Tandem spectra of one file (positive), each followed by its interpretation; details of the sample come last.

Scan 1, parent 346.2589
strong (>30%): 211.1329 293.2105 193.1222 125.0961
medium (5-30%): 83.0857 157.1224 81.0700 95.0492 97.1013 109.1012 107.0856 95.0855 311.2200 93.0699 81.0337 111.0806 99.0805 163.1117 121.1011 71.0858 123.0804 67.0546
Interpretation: Likely formula C18H32O5 ([M+NH4]+, ion C18H36NO5+). RT 3.3 min.
Peak formulas, by exact mass: 67.0546 = C5H7+; 71.0858 = C5H11+; 81.0337 = C5H5O+; 81.0700 = C6H9+; 83.0857 = C6H11+; 93.0699 = C7H9+; 95.0492 = C6H7O+; 95.0855 = C7H11+; 97.1013 = C7H13+; 99.0805 = C6H11O+; 107.0856 = C8H11+; 109.1012 = C8H13+; 111.0806 = C7H11O+; 121.1011 = C9H13+; 123.0804 = C8H11O+; 125.0961 = C8H13O+; 157.1224 = C9H17O2+ (loss of C9H19NO3); 163.1117 = C11H15O+ (loss of C7H21NO4); 293.2105 = C18H29O3+ (loss of 2 H2O + NH3); 311.2200 = C18H31O4+ (loss of H2O + NH3)

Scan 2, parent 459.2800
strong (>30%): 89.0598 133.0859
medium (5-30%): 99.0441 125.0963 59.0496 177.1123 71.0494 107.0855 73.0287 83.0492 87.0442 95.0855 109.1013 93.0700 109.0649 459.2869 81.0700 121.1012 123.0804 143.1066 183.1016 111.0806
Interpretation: [M+H]+ of C20H42O11, probably decaethylene glycol, OCCOCCOCCOCCOCCOCCOCCOCCOCCOCCO. RT 3.3 min.
Structure candidates for C20H42O11 [M+H]+, most likely first: decaethylene glycol, OCCOCCOCCOCCOCCOCCOCCOCCOCCOCCO, p=0.82; none of these, p=0.18
Peak formulas, by exact mass: 59.0496 = C3H7O+; 71.0494 = C4H7O+; 73.0287 = C3H5O2+; 81.0700 = C6H9+; 83.0492 = C5H7O+; 87.0442 = C4H7O2+; 89.0598 = C4H9O2+ (*CCOCCO); 93.0700 = C7H9+; 95.0855 = C7H11+; 99.0441 = C5H7O2+; 107.0855 = C8H11+; 109.0649 = C7H9O+; 109.1013 = C8H13+; 111.0806 = C7H11O+; 121.1012 = C9H13+; 123.0804 = C8H11O+; 125.0963 = C8H13O+; 133.0859 = C6H13O3+ (*CCOCCOCCO); 143.1066 = C8H15O2+; 177.1123 = C8H17O4+ (*CCOCCOCCOCCO); 183.1016 = C10H15O3+

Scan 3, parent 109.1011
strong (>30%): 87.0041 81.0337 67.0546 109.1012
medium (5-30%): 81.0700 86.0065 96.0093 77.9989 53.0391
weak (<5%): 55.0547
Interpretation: The ion is C8H13+. Some main peaks are unassigned, so the spectrum may be mixed. RT 3.3 min.

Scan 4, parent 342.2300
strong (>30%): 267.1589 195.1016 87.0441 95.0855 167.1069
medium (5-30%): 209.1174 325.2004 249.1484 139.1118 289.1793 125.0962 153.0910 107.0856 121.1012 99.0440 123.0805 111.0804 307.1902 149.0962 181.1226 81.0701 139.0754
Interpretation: Small ions: 149.0962 C10H13O+, 139.1118 C9H15O+, 125.0962 C8H13O+, 123.0805 C8H11O+, 121.1012 C9H13+, 107.0856 C8H11+, 95.0855 C7H11+, 87.0441 C4H7O2+, 81.0701 C6H9+. RT 3.3 min.

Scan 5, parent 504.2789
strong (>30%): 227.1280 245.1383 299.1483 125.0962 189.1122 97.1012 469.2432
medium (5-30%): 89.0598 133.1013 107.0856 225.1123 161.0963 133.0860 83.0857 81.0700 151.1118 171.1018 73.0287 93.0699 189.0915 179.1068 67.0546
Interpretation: Neutral losses: H2O + NH3 to 469.2432. Tentative formulas, best first: C24H42NO10+ (score 0.70, explains 100%). The first would be C24H38O10 as [M+NH4]+. If C24H42NO10+: main product ions: 469.2432 C24H37O9+, 299.1483 C15H23O6+, 245.1383 C12H21O5+, 227.1280 C12H19O4+, 225.1123 C12H17O4+, 189.1122 C9H17O4+, 189.0915 C12H13O2+, 179.1068 C11H15O2+, 171.1018 C9H15O3+, 161.0963 C11H13O+, 151.1118 C10H15O+, 133.1013 C10H13+, 133.0860 C6H13O3+, 125.0962 C8H13O+, 107.0856 C8H11+, 97.1012 C7H13+, 93.0699 C7H9+, 89.0598 C4H9O2+, 83.0857 C6H11+, 81.0700 C6H9+, 73.0287 C3H5O2+, 67.0546 C5H7+. RT 3.3 min.

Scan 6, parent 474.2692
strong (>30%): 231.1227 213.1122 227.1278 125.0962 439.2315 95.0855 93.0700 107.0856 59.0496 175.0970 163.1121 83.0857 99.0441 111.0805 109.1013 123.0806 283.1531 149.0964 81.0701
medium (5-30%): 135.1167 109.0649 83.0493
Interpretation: Tentative composition C23H40NO9+. This ion alone may not settle the call. RT 3.3 min.
Peak formulas, by exact mass: 59.0496 = C3H7O+; 81.0701 = C6H9+; 83.0493 = C5H7O+; 83.0857 = C6H11+; 93.0700 = C7H9+; 95.0855 = C7H11+; 99.0441 = C5H7O2+; 107.0856 = C8H11+; 109.0649 = C7H9O+; 109.1013 = C8H13+; 111.0805 = C7H11O+; 123.0806 = C8H11O+; 125.0962 = C8H13O+; 135.1167 = C10H15+; 149.0964 = C10H13O+; 163.1121 = C11H15O+; 175.0970 = C8H15O4+; 213.1122 = C11H17O4+; 227.1278 = C12H19O4+; 231.1227 = C11H19O5+; 283.1531 = C15H23O5+ (loss of C8H17NO4); 439.2315 = C23H35O8+ (loss of H2O + NH3)

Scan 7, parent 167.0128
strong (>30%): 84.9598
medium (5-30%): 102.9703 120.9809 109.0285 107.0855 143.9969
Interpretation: Probably not a sample metabolite as such: calcium adduct ion, CaC5H7N2O2+. RT 3.3 min.

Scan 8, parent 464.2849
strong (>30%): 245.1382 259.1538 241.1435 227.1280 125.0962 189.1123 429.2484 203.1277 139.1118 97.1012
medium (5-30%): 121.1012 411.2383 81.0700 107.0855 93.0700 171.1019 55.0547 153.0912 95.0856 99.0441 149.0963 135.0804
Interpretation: Tentative composition C22H42NO9+. RT 3.3 min.
Peak formulas, by exact mass: 55.0547 = C4H7+; 81.0700 = C6H9+; 93.0700 = C7H9+; 95.0856 = C7H11+; 97.1012 = C7H13+; 99.0441 = C5H7O2+; 107.0855 = C8H11+; 121.1012 = C9H13+; 125.0962 = C8H13O+; 135.0804 = C9H11O+; 139.1118 = C9H15O+; 149.0963 = C10H13O+; 153.0912 = C9H13O2+; 171.1019 = C9H15O3+; 189.1123 = C9H17O4+; 203.1277 = C10H19O4+; 227.1280 = C12H19O4+; 241.1435 = C13H21O4+; 245.1382 = C12H21O5+; 259.1538 = C13H23O5+; 411.2383 = C22H35O7+ (loss of 2 H2O + NH3); 429.2484 = C22H37O8+ (loss of H2O + NH3)

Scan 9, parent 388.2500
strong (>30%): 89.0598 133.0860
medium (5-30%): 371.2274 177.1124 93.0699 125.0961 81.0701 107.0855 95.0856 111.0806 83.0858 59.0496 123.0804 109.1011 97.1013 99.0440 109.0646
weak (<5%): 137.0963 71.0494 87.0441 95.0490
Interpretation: Tentative composition C23H34NO4+. This scan alone may not settle the call. RT 3.3 min.
Peak formulas, by exact mass: 59.0496 = C3H7O+; 71.0494 = C4H7O+; 81.0701 = C6H9+; 83.0858 = C6H11+; 87.0441 = C4H7O2+; 93.0699 = C7H9+; 95.0490 = C6H7O+; 95.0856 = C7H11+; 97.1013 = C7H13+; 99.0440 = C5H7O2+; 107.0855 = C8H11+; 109.0646 = C7H9O+; 109.1011 = C8H13+; 111.0806 = C7H11O+; 123.0804 = C8H11O+; 125.0961 = C8H13O+; 137.0963 = C9H13O+

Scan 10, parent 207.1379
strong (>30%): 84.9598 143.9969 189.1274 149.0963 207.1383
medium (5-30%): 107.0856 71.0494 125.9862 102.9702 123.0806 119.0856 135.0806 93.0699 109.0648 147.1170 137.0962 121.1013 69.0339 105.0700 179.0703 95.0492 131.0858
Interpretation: The ion is C13H19O2+. RT 3.4 min.
Peak formulas, by exact mass: 69.0339 = C4H5O+ (loss of C9H14O); 71.0494 = C4H7O+ (loss of C9H12O); 93.0699 = C7H9+ (loss of C6H10O2); 95.0492 = C6H7O+ (loss of C7H12O); 105.0700 = C8H9+ (loss of C5H10O2); 107.0856 = C8H11+ (loss of C5H8O2); 109.0648 = C7H9O+ (loss of C6H10O); 119.0856 = C9H11+ (loss of C4H8O2); 121.1013 = C9H13+ (loss of C4H6O2); 123.0806 = C8H11O+ (loss of C5H8O); 131.0858 = C10H11+ (loss of C3H8O2); 135.0806 = C9H11O+ (loss of C4H8O); 137.0962 = C9H13O+ (loss of C4H6O); 147.1170 = C11H15+ (loss of C2H4O2); 149.0963 = C10H13O+ (loss of C3H6O); 189.1274 = C13H17O+ (loss of H2O); 207.1383 = precursor

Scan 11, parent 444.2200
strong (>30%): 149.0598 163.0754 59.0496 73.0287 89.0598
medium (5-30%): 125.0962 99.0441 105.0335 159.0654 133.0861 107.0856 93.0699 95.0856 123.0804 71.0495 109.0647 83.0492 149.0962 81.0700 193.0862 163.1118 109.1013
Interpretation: Likely formula C21H30O9 ([M+NH4]+, ion C21H34NO9+). RT 3.4 min.
Peak formulas, by exact mass: 59.0496 = C3H7O+; 71.0495 = C4H7O+; 73.0287 = C3H5O2+; 81.0700 = C6H9+; 83.0492 = C5H7O+; 89.0598 = C4H9O2+; 93.0699 = C7H9+; 95.0856 = C7H11+; 99.0441 = C5H7O2+; 105.0335 = C7H5O+; 107.0856 = C8H11+; 109.0647 = C7H9O+; 109.1013 = C8H13+; 123.0804 = C8H11O+; 125.0962 = C8H13O+; 133.0861 = C6H13O3+; 149.0598 = C9H9O2+; 149.0962 = C10H13O+; 159.0654 = C7H11O4+; 163.0754 = C10H11O2+; 163.1118 = C11H15O+; 193.0862 = C11H13O3+

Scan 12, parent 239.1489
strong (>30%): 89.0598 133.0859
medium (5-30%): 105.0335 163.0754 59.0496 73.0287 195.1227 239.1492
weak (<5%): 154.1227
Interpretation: Tentatively pentaethylene glycol, OCCOCCOCCOCCOCCO (C10H22O6, [M+H]+). Class: Organooxygen compounds. RT 3.4 min.
Structure candidates for C10H22O6 [M+H]+, most likely first: pentaethylene glycol, OCCOCCOCCOCCOCCO, p=0.65; none of these, p=0.35
Peak formulas, by exact mass: 59.0496 = C3H7O+ (loss of C7H16O5); 73.0287 = C3H5O2+ (loss of C7H18O4); 89.0598 = C4H9O2+ (loss of C6H14O4); 105.0335 = C7H5O+ (loss of C3H18O5); 133.0859 = C6H13O3+ (loss of C4H10O3); 195.1227 = C8H19O5+ (loss of C2H4O); 239.1492 = precursor

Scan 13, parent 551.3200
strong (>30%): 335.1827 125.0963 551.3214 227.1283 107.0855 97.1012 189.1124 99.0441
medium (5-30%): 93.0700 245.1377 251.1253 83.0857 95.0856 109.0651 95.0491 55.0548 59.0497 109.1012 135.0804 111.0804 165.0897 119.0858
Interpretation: Small ions: 125.0963 C8H13O+, 119.0858 C9H11+, 109.1012 C8H13+, 109.0651 C7H9O+, 107.0855 C8H11+, 99.0441 C5H7O2+, 97.1012 C7H13+, 95.0856 C7H11+, 93.0700 C7H9+, 83.0857 C6H11+, 59.0497 C3H7O+, 55.0548 C4H7+. RT 3.4 min.

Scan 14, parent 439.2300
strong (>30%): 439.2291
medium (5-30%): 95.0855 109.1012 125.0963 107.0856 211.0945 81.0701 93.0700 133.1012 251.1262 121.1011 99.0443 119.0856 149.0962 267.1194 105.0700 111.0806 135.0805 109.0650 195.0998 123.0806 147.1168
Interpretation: Likely formula C21H36O8 ([M+Na]+, ion C21H36NaO8+). This scan alone may not settle the call. RT 3.4 min.
Peak formulas, by exact mass: 81.0701 = C6H9+; 93.0700 = C7H9+; 95.0855 = C7H11+; 99.0443 = C5H7O2+; 105.0700 = C8H9+; 107.0856 = C8H11+; 109.0650 = C7H9O+; 109.1012 = C8H13+; 111.0806 = C7H11O+; 119.0856 = C9H11+; 121.1011 = C9H13+; 123.0806 = C8H11O+; 125.0963 = C8H13O+; 133.1012 = C10H13+; 135.0805 = C9H11O+; 147.1168 = C11H15+; 149.0962 = C10H13O+; 195.0998 = C9H16NaO3+; 211.0945 = C9H16NaO4+; 251.1262 = C12H20NaO4+ (loss of C9H16O4); 267.1194 = C12H20NaO5+ (loss of C9H16O3); 439.2291 = precursor

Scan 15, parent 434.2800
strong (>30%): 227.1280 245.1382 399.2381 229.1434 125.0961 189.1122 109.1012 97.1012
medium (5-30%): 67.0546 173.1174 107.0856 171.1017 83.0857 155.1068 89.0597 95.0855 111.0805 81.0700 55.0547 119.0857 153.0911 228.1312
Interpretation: Small ions: 173.1174 C9H17O3+, 171.1017 C9H15O3+, 155.1068 C9H15O2+, 125.0961 C8H13O+, 119.0857 C9H11+, 111.0805 C7H11O+, 109.1012 C8H13+, 107.0856 C8H11+, 97.1012 C7H13+, 95.0855 C7H11+, 89.0597 C4H9O2+, 83.0857 C6H11+, 81.0700 C6H9+, 67.0546 C5H7+, 55.0547 C4H7+. RT 3.4 min.

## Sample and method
Source given for the study: environmental samples
Mass spectrometer: Q Exactive
Preparation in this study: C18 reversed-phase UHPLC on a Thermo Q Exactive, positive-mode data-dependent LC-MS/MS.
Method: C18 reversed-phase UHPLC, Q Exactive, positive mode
Title: EMP 500 Metabolomics
